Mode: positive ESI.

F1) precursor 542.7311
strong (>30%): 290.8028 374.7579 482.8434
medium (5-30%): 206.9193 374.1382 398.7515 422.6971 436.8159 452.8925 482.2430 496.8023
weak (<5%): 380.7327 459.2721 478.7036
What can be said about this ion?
Likely inorganic or metal-containing ion. (p = 0.65). Retention time: 11.1 min. Energy setting: 35.

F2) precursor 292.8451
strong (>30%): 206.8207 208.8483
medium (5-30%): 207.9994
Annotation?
Likely inorganic or metal-containing ion. (p = 0.65). Retention time: 10.7 min. Energy setting: 35.

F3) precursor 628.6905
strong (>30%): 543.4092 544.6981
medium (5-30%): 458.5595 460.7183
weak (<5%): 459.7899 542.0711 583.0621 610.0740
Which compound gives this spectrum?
Likely inorganic or metal-containing ion. (p = 0.65). Retention time: 11.4 min. Energy setting: 35.

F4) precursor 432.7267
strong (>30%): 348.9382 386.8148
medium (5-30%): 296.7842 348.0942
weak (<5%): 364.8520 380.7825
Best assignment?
Likely inorganic or metal-containing ion. (p = 0.65). Retention time: 10.9 min. Energy setting: 35.

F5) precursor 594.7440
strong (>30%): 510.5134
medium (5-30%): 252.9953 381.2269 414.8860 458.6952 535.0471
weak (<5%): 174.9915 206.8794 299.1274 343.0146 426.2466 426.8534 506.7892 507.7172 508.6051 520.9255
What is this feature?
Likely inorganic or metal-containing ion. (p = 0.65). Retention time: 11.4 min. Energy setting: 35.

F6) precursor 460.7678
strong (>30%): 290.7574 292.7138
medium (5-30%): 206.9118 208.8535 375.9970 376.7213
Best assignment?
Likely inorganic or metal-containing ion. (p = 0.65). Retention time: 10.8 min. Energy setting: 35.

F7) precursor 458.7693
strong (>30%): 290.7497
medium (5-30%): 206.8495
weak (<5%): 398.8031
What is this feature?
Likely inorganic or metal-containing ion. A better scan would help confirm this. (p = 0.78). Retention time: 11.2 min. Energy setting: 35.

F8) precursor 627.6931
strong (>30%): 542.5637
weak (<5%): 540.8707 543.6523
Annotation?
Likely inorganic or metal-containing ion. (p = 0.65). Retention time: 11.6 min. Energy setting: 35.

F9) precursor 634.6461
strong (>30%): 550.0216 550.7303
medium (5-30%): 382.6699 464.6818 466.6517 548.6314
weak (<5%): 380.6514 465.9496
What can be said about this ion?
Likely inorganic or metal-containing ion. (p = 0.65). Retention time: 11.0 min. Energy setting: 35.

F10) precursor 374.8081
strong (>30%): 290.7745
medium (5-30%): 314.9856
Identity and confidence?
Likely inorganic or metal-containing ion. (p = 0.65). Retention time: 11.2 min. Energy setting: 35.

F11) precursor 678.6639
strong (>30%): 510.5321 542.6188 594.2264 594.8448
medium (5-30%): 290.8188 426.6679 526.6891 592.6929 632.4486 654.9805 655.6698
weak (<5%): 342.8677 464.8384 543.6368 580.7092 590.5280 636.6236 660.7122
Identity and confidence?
Likely inorganic or metal-containing ion. (p = 0.65). Retention time: 11.4 min. Energy setting: 35.

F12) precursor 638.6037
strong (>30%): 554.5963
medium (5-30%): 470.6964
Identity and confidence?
Likely inorganic or metal-containing ion. (p = 0.65). Retention time: 10.9 min. Energy setting: 35.

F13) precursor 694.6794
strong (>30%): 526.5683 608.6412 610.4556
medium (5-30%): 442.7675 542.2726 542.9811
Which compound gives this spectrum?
Likely inorganic or metal-containing ion. (p = 0.65). Retention time: 10.8 min. Energy setting: 35.

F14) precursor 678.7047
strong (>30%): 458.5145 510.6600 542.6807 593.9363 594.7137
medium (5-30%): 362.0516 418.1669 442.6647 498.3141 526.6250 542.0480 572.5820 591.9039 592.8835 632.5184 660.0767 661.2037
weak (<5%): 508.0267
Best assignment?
Likely inorganic or metal-containing ion. (p = 0.65). Retention time: 11.1 min. Energy setting: 35.

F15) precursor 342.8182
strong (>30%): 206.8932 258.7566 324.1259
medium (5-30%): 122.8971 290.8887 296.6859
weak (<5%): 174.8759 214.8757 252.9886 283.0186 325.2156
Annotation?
Likely inorganic or metal-containing ion. (p = 0.65). Retention time: 11.3 min. Energy setting: 35.

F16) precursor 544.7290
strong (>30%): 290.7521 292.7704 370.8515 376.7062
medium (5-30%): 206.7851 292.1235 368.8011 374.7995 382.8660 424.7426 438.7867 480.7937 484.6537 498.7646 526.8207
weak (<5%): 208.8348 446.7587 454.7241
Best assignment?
Likely inorganic or metal-containing ion. (p = 0.65). Retention time: 11.3 min. Energy setting: 35.

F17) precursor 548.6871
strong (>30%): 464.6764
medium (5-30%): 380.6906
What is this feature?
Likely inorganic or metal-containing ion. (p = 0.65). Retention time: 10.8 min. Energy setting: 35.

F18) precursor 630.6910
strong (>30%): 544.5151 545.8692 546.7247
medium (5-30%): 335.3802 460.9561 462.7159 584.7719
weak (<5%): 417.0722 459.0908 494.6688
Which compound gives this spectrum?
Likely inorganic or metal-containing ion. (p = 0.65). Retention time: 11.5 min. Energy setting: 35.

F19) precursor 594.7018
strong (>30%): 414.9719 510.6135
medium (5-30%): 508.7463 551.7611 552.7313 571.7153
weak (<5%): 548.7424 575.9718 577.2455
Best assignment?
Likely inorganic or metal-containing ion. (p = 0.65). Retention time: 11.3 min. Energy setting: 35.

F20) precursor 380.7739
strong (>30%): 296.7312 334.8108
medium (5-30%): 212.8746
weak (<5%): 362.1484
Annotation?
Likely inorganic or metal-containing ion. (p = 0.65). Retention time: 11.3 min. Energy setting: 35.

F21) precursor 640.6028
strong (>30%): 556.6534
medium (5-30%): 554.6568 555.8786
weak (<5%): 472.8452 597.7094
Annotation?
Likely inorganic or metal-containing ion. (p = 0.65). Retention time: 10.9 min. Energy setting: 35.

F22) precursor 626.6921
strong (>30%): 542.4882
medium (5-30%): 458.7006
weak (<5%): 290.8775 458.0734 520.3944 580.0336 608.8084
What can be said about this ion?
Likely inorganic or metal-containing ion. A better scan would help confirm this. (p = 0.78). Retention time: 11.2 min. Energy setting: 35.

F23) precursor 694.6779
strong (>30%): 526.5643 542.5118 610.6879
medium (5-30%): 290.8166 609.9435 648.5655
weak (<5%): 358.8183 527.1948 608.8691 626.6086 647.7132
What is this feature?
Likely inorganic or metal-containing ion. (p = 0.65). Retention time: 11.5 min. Energy setting: 35.

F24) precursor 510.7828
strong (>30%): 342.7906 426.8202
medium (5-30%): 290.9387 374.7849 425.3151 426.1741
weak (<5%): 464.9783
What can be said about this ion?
Likely inorganic or metal-containing ion. (p = 0.65). Retention time: 11.5 min. Energy setting: 35.

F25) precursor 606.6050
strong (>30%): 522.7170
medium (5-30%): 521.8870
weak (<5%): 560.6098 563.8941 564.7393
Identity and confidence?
Likely inorganic or metal-containing ion. (p = 0.65). Retention time: 11.0 min. Energy setting: 35.

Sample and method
Listed for the study as a whole: Petroselinum crispum, blank sample
Acquired on: LTQ-FT (Thermo Fisher Scientific)
Sample: treatment: cultivation shelf grown; tissue: shoot; organism: Petroselinum crispum
Project: LC-MS analysis of parsley
Accession: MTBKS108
